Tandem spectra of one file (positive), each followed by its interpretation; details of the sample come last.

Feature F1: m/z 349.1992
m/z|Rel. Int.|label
349.199|1000|precursor
331.190|32|
331.152|26|
313.179|14|
291.156|19|C15H24NaO4+ loss of C3H6O
157.123|115|C9H17O2+
135.081|16|C9H11O+
133.101|17|C10H13+
131.086|17|C10H11+
119.086|20|C9H11+
117.091|31|C6H13O2+
115.076|95|C6H11O2+
105.070|17|C8H9+
101.096|15|C6H13O+
99.081|54|C6H11O+
97.065|23|C6H9O+
95.049|16|C6H7O+
81.070|41|C6H9+
Interpretation: Best ion formula, uncertain: C18H30NaO5+. This ion alone may not settle the call. Retention 8.3 min.

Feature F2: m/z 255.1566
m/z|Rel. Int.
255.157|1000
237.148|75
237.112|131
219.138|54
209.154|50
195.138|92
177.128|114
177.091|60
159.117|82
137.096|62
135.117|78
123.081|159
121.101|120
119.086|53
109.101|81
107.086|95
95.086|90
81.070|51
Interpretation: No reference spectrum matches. Formula: undetermined. Retention 8.4 min.

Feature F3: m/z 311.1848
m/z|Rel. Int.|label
311.185|157|precursor
293.175|896|C17H25O4+ loss of H2O
265.180|1000|C16H25O3+ loss of CH2O2
237.112|112|C13H17O4+ loss of C4H10O
209.117|199|C12H17O3+
185.117|51|C10H17O3+
181.050|38|
167.107|525|C10H15O2+
139.112|102|C9H15O+
121.101|46|C9H13+
99.081|46|C6H11O+
Interpretation: Best ion formula, uncertain: C17H27O5+. A better scan would help confirm this. Retention 8.5 min.

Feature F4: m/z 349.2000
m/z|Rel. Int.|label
349.199|1000|precursor
331.189|73|C18H28NaO4+ loss of H2O
326.063|115|
308.052|188|
291.157|161|C15H24NaO4+ loss of C3H6O
270.036|116|
269.033|81|
261.183|40|C15H26NaO2+ loss of C3H4O3
252.026|63|
244.058|43|
226.047|99|
225.044|79|
193.084|68|C9H14NaO3+
145.102|48|C11H13+
133.101|50|C10H13+
107.086|46|C8H11+
93.070|43|C7H9+
91.054|43|C7H7+
Interpretation: Ion C18H30NaO5+, likely [M+Na]+ of C18H30O5; structure open. Retention 8.9 min.

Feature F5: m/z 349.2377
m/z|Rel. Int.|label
349.236|637|precursor
291.157|1000|
281.190|537|C20H25O+ loss of CH8O3
183.117|566|C14H15+
171.117|498|C13H15+
169.101|506|C13H13+
159.117|600|C12H15+
145.101|496|C11H13+
143.086|550|C11H11+
133.101|534|C10H13+
131.086|709|C10H11+
129.070|550|C10H9+
119.086|618|C9H11+
107.086|624|C8H11+
105.070|588|C8H9+
95.086|610|C7H11+
93.070|605|C7H9+
81.070|612|C6H9+
Interpretation: Composition C21H33O4+; not identified further. Retention 9.0 min.

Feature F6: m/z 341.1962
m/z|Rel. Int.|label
341.198|375|precursor
323.186|179|C18H27O5+ loss of H2O
309.169|290|C17H25O5+ loss of CH4O
295.191|40|
295.085|347|
291.159|449|C17H23O4+ loss of CH6O2
277.075|234|
263.164|1000|C16H23O3+ loss of C2H6O3
253.107|93|C13H17O5+ loss of C5H12O
235.097|130|
207.102|130|C12H15O3+
193.086|113|C11H13O3+
189.091|31|
175.075|34|
167.107|49|C10H15O2+
115.039|127|C5H7O3+
111.081|32|
97.065|319|C6H9O+
Interpretation: Ion C18H29O6+, likely [M+H]+ of C18H28O6; structure open. Retention 9.1 min.

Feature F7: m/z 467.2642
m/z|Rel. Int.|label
305.211|432|C19H29O3+
147.117|232|C11H15+
145.101|227|C11H13+
133.101|530|C10H13+
131.086|328|C10H11+
127.039|290|C6H7O3+
121.101|293|C9H13+
119.086|283|C9H11+
107.086|253|C8H11+
105.070|605|C8H9+
97.028|566|C5H5O2+
95.086|224|C7H11+
93.070|471|C7H9+
91.054|1000|C7H7+
91.039|471|C3H7O3+
85.029|662|C4H5O2+
81.070|337|C6H9+
79.054|475|C6H7+
Interpretation: Probably MGMG 16:4, C25H40O9, as [M+H-H2O]+. Retention 9.2 min.

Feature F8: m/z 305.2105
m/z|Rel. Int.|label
305.211|1000|precursor
213.164|419|C16H21+ loss of C3H8O3
171.117|170|C13H15+
147.117|330|C11H15+
145.101|161|C11H13+
135.117|128|C10H15+
133.101|258|C10H13+
131.086|205|C10H11+
129.055|145|C6H9O3+
121.101|198|C9H13+
119.086|184|C9H11+
107.086|168|C8H11+
105.070|487|C8H9+
95.086|161|C7H11+
93.070|276|C7H9+
91.054|351|C7H7+
81.070|199|C6H9+
79.054|243|C6H7+
Interpretation: A weak lead: MG 16:4, C19H30O4, [M+H-H2O]+. Retention 9.2 min.

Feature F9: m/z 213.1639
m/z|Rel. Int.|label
213.164|1000|precursor
197.110|87|
195.131|182|
185.132|71|C14H17+ loss of C2H4
179.100|73|
172.170|58|
171.117|273|C13H15+ loss of C3H6
157.101|133|C12H13+ loss of C4H8
145.101|141|C11H13+ loss of C5H8
145.043|295|
139.075|84|
131.086|198|C10H11+ loss of C6H10
129.070|66|C10H9+ loss of C6H12
129.048|157|
107.086|67|C8H11+
95.086|66|C7H11+
93.070|57|C7H9+
88.076|67|
Interpretation: Composition C16H21+; not identified further. Retention 9.2 min.

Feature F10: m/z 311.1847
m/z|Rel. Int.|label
311.185|40|precursor
293.174|54|C17H25O4+ loss of H2O
255.122|127|C13H19O5+ loss of C4H8
237.112|717|C13H17O4+ loss of C4H10O
209.117|1000|C12H17O3+
191.107|52|C12H15O2+
181.122|34|
181.049|50|C9H9O4+
153.055|96|C8H9O3+
111.044|49|C6H7O2+
Interpretation: Ion C17H27O5+, likely [M+H]+ of C17H26O5; structure open. Retention 9.2 min.

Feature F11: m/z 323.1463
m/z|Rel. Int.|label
231.174|760|
213.164|767|
203.179|198|
171.117|299|C13H15+
157.101|185|C12H13+
147.117|700|C11H15+
145.101|305|C11H13+
135.117|335|C10H15+
133.101|1000|C10H13+
131.085|329|C10H11+
121.101|501|C9H13+
119.085|362|C9H11+
107.085|198|C8H11+
105.070|348|C8H9+
93.070|249|C7H9+
91.054|371|C7H7+
81.070|250|C6H9+
79.054|179|C6H7+
Interpretation: Best ion formula, uncertain: C15H24NaO6+. A better scan would help confirm this. Retention 9.3 min.

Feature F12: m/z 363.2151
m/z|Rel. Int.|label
363.216|1000|precursor
345.206|75|
345.168|136|
275.198|59|C16H28NaO2+ loss of C3H4O3
248.101|57|C12H17NaO4+•
175.073|56|C9H12NaO2+
157.102|45|C12H13+
133.101|49|C10H13+
123.081|56|C8H11O+
121.101|44|C9H13+
119.086|49|C9H11+
109.101|48|C8H13+
109.065|56|C7H9O+
107.086|43|C8H11+
105.070|45|C8H9+
101.060|63|C5H9O2+
93.070|56|C7H9+
81.070|50|C6H9+
Interpretation: Best ion formula, uncertain: C19H32NaO5+. A better scan would help confirm this. Retention 9.4 min.

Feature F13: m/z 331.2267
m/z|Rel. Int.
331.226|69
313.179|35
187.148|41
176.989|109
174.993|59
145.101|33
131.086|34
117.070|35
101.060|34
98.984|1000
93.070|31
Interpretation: Composition C21H31O3+; not identified further. Some main peaks are unassigned, so the spectrum may be mixed. Retention 9.4 min.

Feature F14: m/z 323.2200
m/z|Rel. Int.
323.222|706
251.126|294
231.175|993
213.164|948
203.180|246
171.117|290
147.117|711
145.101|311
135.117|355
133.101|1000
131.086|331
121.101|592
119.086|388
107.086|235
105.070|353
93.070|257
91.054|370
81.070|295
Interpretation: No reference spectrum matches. Ranked ion formulas (unconfirmed): C17H32NaO4+ (100% of fragment height). Fragments with one fitting formula: 147.117 C11H15+, 145.101 C11H13+, 135.117 C10H15+, 133.101 C10H13+, 131.086 C10H11+, 121.101 C9H13+, 119.086 C9H11+, 107.086 C8H11+, 105.070 C8H9+, 93.070 C7H9+, 91.054 C7H7+, 81.070 C6H9+. Commonly read as 91.054 (benzyl or tropylium), though other structures fit. Retention 9.4 min.

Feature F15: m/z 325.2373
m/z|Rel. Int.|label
293.174|916|
265.180|1000|C16H25O3+ loss of C3H8O
237.112|149|
233.190|225|C16H25O+ loss of C3H8O3
215.180|274|C16H23+
209.117|219|C12H17O3+
167.107|579|C10H15O2+
149.133|147|C11H17+
139.112|101|C9H15O+
135.117|239|C10H15+
121.101|196|C9H13+
109.101|88|C8H13+
107.086|130|C8H11+
99.080|88|C6H11O+
95.086|151|C7H11+
93.070|164|C7H9+
81.070|178|C6H9+
79.054|97|C6H7+
Interpretation: Probably MG 16:3, C19H32O4, as [M+H]+. Retention 9.5 min.

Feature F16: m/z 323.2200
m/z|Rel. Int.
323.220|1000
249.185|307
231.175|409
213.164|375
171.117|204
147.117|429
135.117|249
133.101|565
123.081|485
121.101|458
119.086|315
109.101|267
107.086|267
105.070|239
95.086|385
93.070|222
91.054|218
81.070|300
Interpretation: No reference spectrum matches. Ranked ion formulas (unconfirmed): C17H32NaO4+ (96% of fragment height). Fragments with one fitting formula: 147.117 C11H15+, 135.117 C10H15+, 133.101 C10H13+, 123.081 C8H11O+, 121.101 C9H13+, 119.086 C9H11+, 109.101 C8H13+, 107.086 C8H11+, 105.070 C8H9+, 95.086 C7H11+, 93.070 C7H9+, 91.054 C7H7+, 81.070 C6H9+. Commonly read as 91.054 (benzyl or tropylium), though other structures fit. Retention 9.6 min.

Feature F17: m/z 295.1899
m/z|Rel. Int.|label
295.190|282|precursor
249.185|46|C16H25O2+ loss of CH2O2
239.128|236|C13H19O4+ loss of C4H8
221.118|1000|C13H17O3+ loss of C4H10O
203.107|112|
195.175|61|C13H23O+
193.122|234|C12H17O2+
179.107|67|C11H15O2+
175.112|233|C12H15O+
165.055|76|C9H9O3+
161.096|83|C11H13O+
139.112|178|C9H15O+
137.060|48|C8H9O2+
133.101|72|C10H13+
121.101|54|C9H13+
101.023|248|C4H5O3+
85.029|591|C4H5O2+
83.086|71|C6H11+
Interpretation: Ion C17H27O4+, likely [M+H]+ of C17H26O4; structure open. Retention 9.6 min.

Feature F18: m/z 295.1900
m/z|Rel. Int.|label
295.193|301|precursor
267.196|172|C16H27O3+ loss of CO
239.128|303|C13H19O4+ loss of C4H8
221.117|1000|C13H17O3+ loss of C4H10O
203.107|142|
193.122|414|C12H17O2+
179.107|204|C11H15O2+
175.112|381|C12H15O+
165.055|187|C9H9O3+
139.112|215|C9H15O+
137.060|136|C8H9O2+
133.101|197|C10H13+
123.080|137|C8H11O+
121.101|120|C9H13+
109.101|138|C8H13+
101.023|359|C4H5O3+
85.029|656|C4H5O2+
83.086|179|C6H11+
Interpretation: Ion C17H27O4+, likely [M+H]+ of C17H26O4; structure open. Retention 9.7 min.

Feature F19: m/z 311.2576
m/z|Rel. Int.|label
311.258|1000|precursor
275.201|190|
266.183|268|
255.083|206|
237.221|191|C16H29O+ loss of C3H6O2
237.112|777|
209.117|991|
149.132|219|C11H17+
135.117|353|C10H15+
123.117|246|C9H15+
121.101|481|C9H13+
109.101|433|C8H13+
107.086|317|C8H11+
97.101|281|C7H13+
95.086|502|C7H11+
93.070|292|C7H9+
83.086|427|C6H11+
81.070|494|C6H9+
Interpretation: Composition C19H35O3+; not identified further. Retention 9.8 min.

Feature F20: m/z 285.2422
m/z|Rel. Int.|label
285.242|1000|precursor
267.175|394|
235.170|266|
225.164|300|
225.128|304|
171.117|257|
149.132|465|C11H17+
133.102|319|C10H13+
123.117|337|C9H15+
121.101|394|C9H13+
119.086|398|C9H11+
109.101|621|C8H13+
107.086|409|C8H11+
105.070|250|C8H9+
95.086|631|C7H11+
85.065|248|C5H9O+
83.086|365|C6H11+
81.070|512|C6H9+
Interpretation: Best ion formula, uncertain: C17H33O3+. Retention 9.8 min.

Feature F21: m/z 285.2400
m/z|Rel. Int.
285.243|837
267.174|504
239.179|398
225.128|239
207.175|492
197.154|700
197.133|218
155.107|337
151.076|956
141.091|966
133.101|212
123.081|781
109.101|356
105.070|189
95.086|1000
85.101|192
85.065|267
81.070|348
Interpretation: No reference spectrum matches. Formula: undetermined. Fragments with one fitting formula: 85.101 C6H13+, 85.065 C5H9O+, 81.070 C6H9+. Retention 10.1 min.

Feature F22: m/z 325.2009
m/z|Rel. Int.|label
325.203|44|precursor
293.175|80|C17H25O4+ loss of CH4O
269.138|183|C14H21O5+ loss of C4H8
237.112|930|C13H17O4+ loss of C5H12O
219.102|33|
209.118|1000|C12H17O3+
191.107|48|C12H15O2+
181.050|51|C9H9O4+
153.055|79|C8H9O3+
111.044|45|C6H7O2+
Interpretation: Ion C18H29O5+, likely [M+H]+ of C18H28O5; structure open. Retention 10.1 min.

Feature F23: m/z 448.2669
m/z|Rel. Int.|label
448.268|1000|precursor
388.247|153|C21H35NNaO4+ loss of C2H4O2
336.142|103|C15H23NNaO6+
318.132|10|C15H21NNaO5+
276.121|115|C13H19NNaO4+
254.139|17|C13H20NO4+
236.128|17|C13H18NO3+
208.133|9|C12H18NO2+
190.123|12|C12H16NO+
181.122|7|C11H17O2+
163.112|10|C11H15O+
Interpretation: Best ion formula, uncertain: C23H39NNaO6+. Retention 10.3 min.

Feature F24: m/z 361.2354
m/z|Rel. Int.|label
361.236|1000|precursor
164.079|563|
163.076|599|C10H11O2+
123.081|19|
121.101|25|C9H13+
119.086|20|
109.101|41|C8H13+
106.037|204|
105.070|19|
105.034|379|C7H5O+
95.086|29|C7H11+
95.049|21|
91.054|19|
Interpretation: Best ion formula, uncertain: C20H34NaO4+. Retention 10.4 min.

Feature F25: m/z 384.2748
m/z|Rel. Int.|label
384.274|114|precursor
343.224|181|
272.149|340|C13H22NO5+
254.139|969|C13H20NO4+
212.129|76|C11H18NO3+
198.076|1000|C9H12NO4+
156.066|516|C7H10NO3+
138.055|574|C7H8NO2+
133.102|54|C10H13+
128.071|71|C6H10NO2+
123.117|31|
121.101|81|C9H13+
110.060|69|C6H8NO+
109.102|113|C8H13+
107.086|70|C8H11+
95.086|71|C7H11+
81.070|79|C6H9+
Interpretation: Best ion formula, uncertain: C21H38NO5+. Retention 10.5 min.

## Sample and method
Source: Pseudo-nitzschia multiseries
Instrument: Q-Exactive
Preparation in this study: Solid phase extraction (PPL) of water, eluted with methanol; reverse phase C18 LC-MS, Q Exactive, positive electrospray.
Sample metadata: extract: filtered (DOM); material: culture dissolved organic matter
Project: Pseudonitzschia Metabolomes
Repository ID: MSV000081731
